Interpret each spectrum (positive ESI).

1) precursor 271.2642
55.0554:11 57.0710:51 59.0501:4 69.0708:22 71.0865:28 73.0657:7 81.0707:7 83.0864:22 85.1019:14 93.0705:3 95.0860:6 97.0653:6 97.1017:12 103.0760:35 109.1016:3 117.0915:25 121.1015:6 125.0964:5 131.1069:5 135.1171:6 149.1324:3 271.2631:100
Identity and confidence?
Low-mass fragments fit 117.0915 C6H13O2+, 103.0760 C5H11O2+, 97.1017 C7H13+, 85.1019 C6H13+, 83.0864 C6H11+, 73.0657 C4H9O+, 71.0865 C5H11+, 69.0708 C5H9+, 59.0501 C3H7O+. Formula: undetermined. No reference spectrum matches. Eluted at 24.4 min.

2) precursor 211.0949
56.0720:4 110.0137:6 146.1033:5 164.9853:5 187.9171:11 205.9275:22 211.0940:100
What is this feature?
Composition C9H16NaO4+; not identified further. This ion alone may not settle the call. Eluted at 24.4 min.

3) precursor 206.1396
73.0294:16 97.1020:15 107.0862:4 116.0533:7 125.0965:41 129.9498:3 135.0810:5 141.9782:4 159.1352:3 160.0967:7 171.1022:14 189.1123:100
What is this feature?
Composition C9H20NO4+; not identified further. Eluted at 24.4 min.

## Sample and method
Sample origin: Streptomyces coelicolor
Acquired on: Diones UltiMate 3000
Preparation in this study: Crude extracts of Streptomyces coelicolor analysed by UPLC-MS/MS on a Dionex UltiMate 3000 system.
Dataset: Streptomyces data August 2019
Repository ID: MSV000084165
